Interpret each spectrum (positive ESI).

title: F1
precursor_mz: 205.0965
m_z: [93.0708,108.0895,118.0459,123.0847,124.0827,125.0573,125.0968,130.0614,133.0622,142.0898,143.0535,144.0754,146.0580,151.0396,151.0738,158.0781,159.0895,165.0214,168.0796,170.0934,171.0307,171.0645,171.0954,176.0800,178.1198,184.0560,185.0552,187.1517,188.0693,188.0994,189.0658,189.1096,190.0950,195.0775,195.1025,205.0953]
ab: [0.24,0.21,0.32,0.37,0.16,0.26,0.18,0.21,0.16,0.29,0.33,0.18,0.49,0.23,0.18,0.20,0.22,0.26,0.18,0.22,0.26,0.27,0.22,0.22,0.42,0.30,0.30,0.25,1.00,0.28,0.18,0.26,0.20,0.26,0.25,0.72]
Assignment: Neutral losses: NH3 to 188.0693. By mass alone: 125.0968 C8H13O+, 93.0708 C7H9+. Observed at 1.6 min.

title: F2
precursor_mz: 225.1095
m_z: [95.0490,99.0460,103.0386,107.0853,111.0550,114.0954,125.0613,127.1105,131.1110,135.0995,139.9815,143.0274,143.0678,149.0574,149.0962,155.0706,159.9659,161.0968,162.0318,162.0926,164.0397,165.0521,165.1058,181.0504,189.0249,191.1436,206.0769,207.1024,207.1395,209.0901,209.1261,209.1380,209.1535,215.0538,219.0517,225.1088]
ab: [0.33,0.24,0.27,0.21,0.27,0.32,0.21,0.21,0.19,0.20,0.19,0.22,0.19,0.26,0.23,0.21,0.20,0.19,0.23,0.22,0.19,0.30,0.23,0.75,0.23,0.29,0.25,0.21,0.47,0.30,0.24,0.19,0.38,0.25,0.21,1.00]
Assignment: Tentative composition C10H18NaO4+. The call may need more than this one scan. Much of the strong signal is not assigned to this ion. Observed at 1.4 min.

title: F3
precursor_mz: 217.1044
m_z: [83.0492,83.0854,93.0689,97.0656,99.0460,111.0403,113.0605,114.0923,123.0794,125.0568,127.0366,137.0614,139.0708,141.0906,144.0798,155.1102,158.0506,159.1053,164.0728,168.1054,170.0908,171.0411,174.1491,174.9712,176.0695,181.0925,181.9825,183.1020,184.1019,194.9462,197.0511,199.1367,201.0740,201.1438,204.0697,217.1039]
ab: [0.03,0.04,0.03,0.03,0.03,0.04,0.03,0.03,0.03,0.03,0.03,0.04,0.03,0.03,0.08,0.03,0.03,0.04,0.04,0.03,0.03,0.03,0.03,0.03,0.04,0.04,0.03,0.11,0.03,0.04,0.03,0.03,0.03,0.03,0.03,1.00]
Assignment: Not annotated. Observed at 1.4 min.

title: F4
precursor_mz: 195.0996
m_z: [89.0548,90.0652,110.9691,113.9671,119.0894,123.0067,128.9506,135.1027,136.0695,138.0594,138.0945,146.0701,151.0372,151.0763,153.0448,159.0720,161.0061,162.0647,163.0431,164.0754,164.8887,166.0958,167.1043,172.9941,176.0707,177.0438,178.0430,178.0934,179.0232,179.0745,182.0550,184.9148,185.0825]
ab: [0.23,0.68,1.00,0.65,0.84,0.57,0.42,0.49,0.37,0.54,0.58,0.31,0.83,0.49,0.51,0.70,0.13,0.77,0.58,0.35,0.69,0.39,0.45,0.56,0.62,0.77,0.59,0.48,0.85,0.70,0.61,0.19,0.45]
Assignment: Neutral losses: CO to 167.1043. By mass alone: 151.0763 C9H11O2+. Observed at 1.6 min.

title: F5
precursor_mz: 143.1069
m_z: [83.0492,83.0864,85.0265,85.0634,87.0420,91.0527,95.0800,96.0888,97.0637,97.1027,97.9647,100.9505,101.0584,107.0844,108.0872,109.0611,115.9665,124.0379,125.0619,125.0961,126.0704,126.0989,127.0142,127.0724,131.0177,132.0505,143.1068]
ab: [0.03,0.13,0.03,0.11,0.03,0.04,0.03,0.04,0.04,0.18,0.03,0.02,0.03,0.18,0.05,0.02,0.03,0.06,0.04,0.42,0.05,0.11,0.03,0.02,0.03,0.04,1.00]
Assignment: C8H15O2+; most likely C8H14O2 as [M+H]+. No structure assigned. Likely class: Lactones. Observed at 1.4 min.
Fragment ions: m/z 143.1068 C8H15O2+ (precursor); m/z 125.0961 C8H13O+; m/z 107.0844 C8H11+; m/z 97.0637 C6H9O+; m/z 83.0864 C6H11+; m/z 83.0492 C5H7O+
Ranked candidates for C8H14O2 [M+H]+: CCCC1CCCC(=O)O1, p=23%; gamma-Octanolactone, CCCCC1CCC(=O)O1, p=11%; 5,7-dimethyloxepan-2-one, CC1CCC(=O)OC(C)C1, p=5%; something else, p=61%

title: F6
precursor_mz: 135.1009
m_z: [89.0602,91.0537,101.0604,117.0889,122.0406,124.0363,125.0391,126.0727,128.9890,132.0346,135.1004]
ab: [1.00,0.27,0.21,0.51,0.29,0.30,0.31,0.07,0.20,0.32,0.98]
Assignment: Tentative composition C6H15O3+. A better scan would help confirm this. Observed at 1.4 min.

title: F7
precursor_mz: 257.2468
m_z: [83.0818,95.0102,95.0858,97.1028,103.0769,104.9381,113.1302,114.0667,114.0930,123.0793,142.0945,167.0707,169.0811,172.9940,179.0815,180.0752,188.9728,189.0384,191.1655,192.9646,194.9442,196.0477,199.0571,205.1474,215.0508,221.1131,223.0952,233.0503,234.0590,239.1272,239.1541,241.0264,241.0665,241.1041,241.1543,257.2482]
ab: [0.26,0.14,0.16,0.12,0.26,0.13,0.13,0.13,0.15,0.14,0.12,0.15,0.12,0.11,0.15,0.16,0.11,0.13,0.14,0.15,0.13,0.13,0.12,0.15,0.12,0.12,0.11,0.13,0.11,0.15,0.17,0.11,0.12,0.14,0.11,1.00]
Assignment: Tentative composition C16H33O2+. Much of the strong signal is not assigned to this ion. Observed at 1.6 min.

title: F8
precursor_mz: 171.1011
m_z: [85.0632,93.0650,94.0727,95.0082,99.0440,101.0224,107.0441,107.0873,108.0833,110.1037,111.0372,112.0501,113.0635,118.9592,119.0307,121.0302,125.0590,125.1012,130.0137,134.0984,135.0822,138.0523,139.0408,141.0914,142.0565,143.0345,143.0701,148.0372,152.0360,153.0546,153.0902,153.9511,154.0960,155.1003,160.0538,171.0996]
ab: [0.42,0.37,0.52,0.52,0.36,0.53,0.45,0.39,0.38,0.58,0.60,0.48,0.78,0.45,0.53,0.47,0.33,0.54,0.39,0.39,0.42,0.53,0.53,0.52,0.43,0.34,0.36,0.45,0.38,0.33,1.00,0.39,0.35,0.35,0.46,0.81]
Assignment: Tentative composition C9H15O3+. Much of the strong signal is not assigned to this ion. Observed at 1.6 min.

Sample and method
Source: Homo sapiens
Instrument: maXis
Material: house floor surface swab
Study: Amazon urbanization skin and environmental samples
